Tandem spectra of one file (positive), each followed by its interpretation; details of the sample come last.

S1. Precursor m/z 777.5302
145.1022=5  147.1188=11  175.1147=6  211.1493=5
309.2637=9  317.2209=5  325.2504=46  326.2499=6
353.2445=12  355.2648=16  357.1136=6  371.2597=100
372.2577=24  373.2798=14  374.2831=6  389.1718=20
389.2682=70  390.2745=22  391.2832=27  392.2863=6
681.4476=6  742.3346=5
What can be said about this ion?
Ion formula probably C48H73O8+. This scan alone may not settle the call. RT 300 s.
Assigned peaks: 145.1022: C11H13+; 211.1493: C16H19+; 355.2648: C24H35O2+; 357.1136: C23H17O4+; 371.2597: C24H35O3+; 389.2682: C24H37O4+; 391.2832: C24H39O4+

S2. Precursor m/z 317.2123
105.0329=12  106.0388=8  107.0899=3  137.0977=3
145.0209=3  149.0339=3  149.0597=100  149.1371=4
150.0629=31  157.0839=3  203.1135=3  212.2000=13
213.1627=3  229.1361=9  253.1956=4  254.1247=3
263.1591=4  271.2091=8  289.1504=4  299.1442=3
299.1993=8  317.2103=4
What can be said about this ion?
Ion formula probably C20H29O3+. RT 231 s.
Assigned peaks: 105.0329: C7H5O+; 149.0597: C9H9O2+ (loss of C11H20O); 253.1956: C19H25+ (loss of CH2O2 + H2O); 317.2103: C20H29O3+ precursor

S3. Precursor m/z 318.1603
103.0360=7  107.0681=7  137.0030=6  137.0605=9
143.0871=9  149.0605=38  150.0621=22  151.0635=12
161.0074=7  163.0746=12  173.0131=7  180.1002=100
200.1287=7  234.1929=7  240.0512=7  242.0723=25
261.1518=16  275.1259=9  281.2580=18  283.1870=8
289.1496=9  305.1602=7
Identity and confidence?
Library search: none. No confident formula. By mass alone: 137.0605 C8H9O2+. RT 281 s.

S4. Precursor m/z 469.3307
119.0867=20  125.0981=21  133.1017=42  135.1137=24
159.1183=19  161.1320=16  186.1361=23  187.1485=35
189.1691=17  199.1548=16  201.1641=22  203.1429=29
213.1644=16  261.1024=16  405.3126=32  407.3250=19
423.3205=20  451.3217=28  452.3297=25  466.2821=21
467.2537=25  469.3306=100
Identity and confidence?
The ion is C30H45O4+. RT 252 s.

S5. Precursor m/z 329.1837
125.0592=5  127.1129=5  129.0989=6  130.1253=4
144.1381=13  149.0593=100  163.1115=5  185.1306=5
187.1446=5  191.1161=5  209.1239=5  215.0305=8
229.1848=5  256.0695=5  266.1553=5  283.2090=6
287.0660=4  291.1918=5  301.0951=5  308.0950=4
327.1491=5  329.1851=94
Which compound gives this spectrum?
C17H26N2NaO3+; most likely C17H26N2O3 as [M+Na]+. No structure assigned. This ion alone may not settle the call. RT 223 s.
Assigned peaks: 125.0592: C7H9O2+; 127.1129: C8H15O+; 144.1381: C8H18NO+ (loss of C9H8NNaO2); 149.0593: C9H9O2+ (loss of C8H17N2NaO); 163.1115: C11H15O+ (loss of C6H11N2NaO2); 187.1446: C9H19N2O2+ (loss of C8H7NaO); 191.1161: C9H16N2NaO+ (loss of C8H10O2); 329.1851: C17H26N2NaO3+ precursor

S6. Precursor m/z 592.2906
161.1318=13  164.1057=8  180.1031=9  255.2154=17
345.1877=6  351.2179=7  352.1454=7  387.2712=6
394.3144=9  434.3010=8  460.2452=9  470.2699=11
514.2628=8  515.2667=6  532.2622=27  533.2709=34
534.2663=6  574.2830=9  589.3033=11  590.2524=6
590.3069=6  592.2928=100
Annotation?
C29H47NNaO8S+; most likely C29H47NO8S as [M+Na]+. No structure assigned. This scan alone may not settle the call. RT 228 s.
Assigned peaks: 161.1318: C12H17+; 164.1057: C8H15NNaO+; 180.1031: C10H14NO2+; 255.2154: C16H31S+; 351.2179: C20H31O5+; 394.3144: C24H44NOS+ (loss of C5H3NaO7); 470.2699: C26H41NNaO3S+ (loss of C3H6O5); 574.2830: C29H45NNaO7S+ (loss of H2O); 592.2928: C29H47NNaO8S+ precursor

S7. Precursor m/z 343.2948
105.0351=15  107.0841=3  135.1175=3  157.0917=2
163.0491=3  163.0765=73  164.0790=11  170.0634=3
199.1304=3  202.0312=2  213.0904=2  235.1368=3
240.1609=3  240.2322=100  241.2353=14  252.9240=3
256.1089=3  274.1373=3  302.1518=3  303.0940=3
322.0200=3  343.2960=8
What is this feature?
Ion formula probably C19H39N2O3+. This scan alone may not settle the call. RT 270 s.
Assigned peaks: 163.0765: C10H11O2+ (loss of C9H28N2O); 240.2322: C15H30NO+ (loss of C4H9NO2); 343.2960: C19H39N2O3+ precursor

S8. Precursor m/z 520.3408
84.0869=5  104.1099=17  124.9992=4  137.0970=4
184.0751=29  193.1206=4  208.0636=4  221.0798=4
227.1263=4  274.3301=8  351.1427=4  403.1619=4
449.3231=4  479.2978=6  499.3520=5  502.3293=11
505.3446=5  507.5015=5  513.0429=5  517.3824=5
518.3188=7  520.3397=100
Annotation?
Likely the lipid LPC 18:2 (C26H50NO7P, [M+H]+). RT 333 s.

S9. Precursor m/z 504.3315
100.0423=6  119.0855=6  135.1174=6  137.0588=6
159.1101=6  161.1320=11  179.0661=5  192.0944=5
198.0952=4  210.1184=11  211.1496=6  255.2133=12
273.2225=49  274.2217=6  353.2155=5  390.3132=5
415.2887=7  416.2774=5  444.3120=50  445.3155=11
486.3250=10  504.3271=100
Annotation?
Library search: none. No confident formula. Mass differences fit C2H4O2 to 444.3120. By mass alone: 135.1174 C10H15+, 119.0855 C9H11+. RT 244 s.

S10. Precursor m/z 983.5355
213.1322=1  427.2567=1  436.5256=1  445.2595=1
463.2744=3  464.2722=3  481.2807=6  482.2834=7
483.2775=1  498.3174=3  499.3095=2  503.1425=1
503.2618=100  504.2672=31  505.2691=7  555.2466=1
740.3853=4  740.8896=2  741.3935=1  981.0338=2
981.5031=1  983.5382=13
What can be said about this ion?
Ion formula probably C52H80NaO16+. RT 221 s.
Assigned peaks: 481.2807: C26H41O8+; 503.2618: C26H40NaO8+; 983.5382: C52H80NaO16+ precursor

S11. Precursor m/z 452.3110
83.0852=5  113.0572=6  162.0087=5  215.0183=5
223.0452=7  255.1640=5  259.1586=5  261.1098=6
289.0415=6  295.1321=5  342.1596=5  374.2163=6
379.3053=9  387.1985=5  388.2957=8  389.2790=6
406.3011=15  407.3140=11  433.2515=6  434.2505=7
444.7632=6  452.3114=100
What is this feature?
Ion formula probably C24H42N3O5+. This scan alone may not settle the call. RT 244 s.

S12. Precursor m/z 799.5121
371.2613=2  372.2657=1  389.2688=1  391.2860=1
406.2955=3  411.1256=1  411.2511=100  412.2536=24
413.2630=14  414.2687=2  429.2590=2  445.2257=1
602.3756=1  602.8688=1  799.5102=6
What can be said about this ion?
The ion is C48H72NaO8+. This scan alone may not settle the call. RT 300 s.
Assigned peaks: 411.2511: C24H36NaO4+; 799.5102: C48H72NaO8+ precursor

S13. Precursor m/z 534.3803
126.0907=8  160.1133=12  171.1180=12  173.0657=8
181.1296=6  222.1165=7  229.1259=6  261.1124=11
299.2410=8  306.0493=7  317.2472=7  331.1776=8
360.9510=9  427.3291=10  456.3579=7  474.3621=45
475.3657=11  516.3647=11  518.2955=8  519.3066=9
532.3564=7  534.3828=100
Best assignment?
Ion formula probably C31H52NO6+. This scan alone may not settle the call. RT 240 s.

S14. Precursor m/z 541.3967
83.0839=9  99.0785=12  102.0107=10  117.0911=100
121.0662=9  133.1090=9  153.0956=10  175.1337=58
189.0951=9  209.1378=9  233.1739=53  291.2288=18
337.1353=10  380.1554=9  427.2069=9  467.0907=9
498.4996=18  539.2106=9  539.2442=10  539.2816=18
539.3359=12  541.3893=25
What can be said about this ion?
[M+H]+ of C27H56O10, probably PPG (9), CC(O)COC(C)COC(C)COC(C)COC(C)COC(C)COC(C)COC(C)COC(C)CO. Class: Organooxygen compounds. RT 274 s.
Possible structures for C27H56O10 [M+H]+ (probability): PPG (9), CC(O)COC(C)COC(C)COC(C)COC(C)COC(C)COC(C)COC(C)COC(C)CO, p=0.83; other, p=0.17
Assigned peaks: 117.0911: C6H13O2+; 175.1337: C9H19O3+; 209.1378: C9H21O5+; 541.3893: C27H57O10+ precursor

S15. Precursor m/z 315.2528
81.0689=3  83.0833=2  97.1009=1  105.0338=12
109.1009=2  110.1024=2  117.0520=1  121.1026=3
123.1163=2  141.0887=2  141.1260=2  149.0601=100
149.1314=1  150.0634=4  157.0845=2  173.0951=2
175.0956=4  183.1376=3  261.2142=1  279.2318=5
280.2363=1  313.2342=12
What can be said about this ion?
Ion formula probably C18H35O4+. This scan alone may not settle the call. RT 331 s.

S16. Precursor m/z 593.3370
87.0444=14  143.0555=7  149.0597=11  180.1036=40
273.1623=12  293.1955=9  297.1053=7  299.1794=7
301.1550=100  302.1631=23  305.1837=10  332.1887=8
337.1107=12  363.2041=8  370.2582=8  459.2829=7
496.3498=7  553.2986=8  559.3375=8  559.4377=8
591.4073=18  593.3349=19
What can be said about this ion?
Ion formula probably C33H45N4O6+. This scan alone may not settle the call. RT 354 s.
Possible structures for C33H44N4O6 [M+H]+ (probability): Urobilinogen, CCC1=C(C)C(Cc2[nH]c(Cc3[nH]c(CC4NC(=O)C(C)=C4CC)c(C)c3CCC(=O)O)c(CCC(=O)O)c2C)NC1=O, p=0.13; CCC1=C(C)C(Cc2[nH]c(Cc3[nH]c(C=C4NC(=O)C(C)C4CC)c(C)c3CCC(O)O)c(CCC(=O)O)c2C)=NC1=O, p=0.04; other, p=0.83
Assigned peaks: 87.0444: C4H7O2+; 149.0597: C9H9O2+; 293.1955: C14H29O6+; 299.1794: C23H23+; 301.1550: C17H21N2O3+; 302.1631: C17H22N2O3+•; 363.2041: C18H27N4O4+; 370.2582: C20H36NO5+; 593.3349: C33H45N4O6+ precursor

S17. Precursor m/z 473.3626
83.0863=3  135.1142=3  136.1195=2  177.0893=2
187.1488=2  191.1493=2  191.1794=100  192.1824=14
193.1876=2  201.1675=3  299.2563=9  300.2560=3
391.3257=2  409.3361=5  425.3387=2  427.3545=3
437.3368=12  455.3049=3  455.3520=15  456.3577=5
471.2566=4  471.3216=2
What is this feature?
The ion is C30H49O4+. This scan alone may not settle the call. RT 331 s.
Assigned peaks: 191.1794: C14H23+; 455.3520: C30H47O3+ (loss of H2O)

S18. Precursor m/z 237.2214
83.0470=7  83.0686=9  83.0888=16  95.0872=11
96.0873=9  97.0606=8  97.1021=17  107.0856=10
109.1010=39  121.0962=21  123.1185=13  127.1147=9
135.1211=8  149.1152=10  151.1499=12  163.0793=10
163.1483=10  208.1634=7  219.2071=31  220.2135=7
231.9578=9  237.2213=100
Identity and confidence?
The ion is C16H29O+. RT 340 s.

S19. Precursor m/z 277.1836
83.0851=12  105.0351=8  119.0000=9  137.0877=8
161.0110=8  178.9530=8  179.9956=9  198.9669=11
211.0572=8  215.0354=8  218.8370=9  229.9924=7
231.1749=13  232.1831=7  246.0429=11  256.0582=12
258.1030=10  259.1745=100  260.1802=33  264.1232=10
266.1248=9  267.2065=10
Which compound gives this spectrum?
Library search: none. No confident formula. By mass alone: 83.0851 C6H11+. RT 257 s.

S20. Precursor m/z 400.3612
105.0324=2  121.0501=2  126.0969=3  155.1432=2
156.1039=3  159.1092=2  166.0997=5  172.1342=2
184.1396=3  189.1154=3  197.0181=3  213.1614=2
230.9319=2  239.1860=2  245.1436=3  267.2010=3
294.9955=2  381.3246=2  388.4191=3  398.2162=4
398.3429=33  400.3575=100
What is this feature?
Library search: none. No confident formula. By mass alone: 172.1342 C9H18NO2+, 155.1432 C10H19O+. RT 253 s.

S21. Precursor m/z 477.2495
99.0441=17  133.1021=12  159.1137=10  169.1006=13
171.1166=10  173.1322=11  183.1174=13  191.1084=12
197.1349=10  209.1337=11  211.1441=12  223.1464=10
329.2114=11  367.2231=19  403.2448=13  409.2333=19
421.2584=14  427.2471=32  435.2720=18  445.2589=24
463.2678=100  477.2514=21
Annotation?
Ion formula probably C26H37O8+. This scan alone may not settle the call. RT 220 s.

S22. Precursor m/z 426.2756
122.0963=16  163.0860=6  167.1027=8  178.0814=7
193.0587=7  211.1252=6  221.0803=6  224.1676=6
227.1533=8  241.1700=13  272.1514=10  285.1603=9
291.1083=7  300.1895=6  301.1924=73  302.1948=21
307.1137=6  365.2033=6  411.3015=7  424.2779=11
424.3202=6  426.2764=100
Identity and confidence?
Ion formula probably C25H36N3O3+. RT 224 s.
Assigned peaks: 122.0963: C8H12N+; 163.0860: C9H11N2O+; 241.1700: C16H21N2+ (loss of C9H15NO3); 272.1514: C16H20N2O2+•; 285.1603: C17H21N2O2+ (loss of C8H15NO); 301.1924: C18H25N2O2+ (loss of C7H11NO); 426.2764: C25H36N3O3+ precursor

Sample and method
Source: Homo sapiens
Mass spectrometer: maXis
Material: feces
Data set: Danone fermentation study
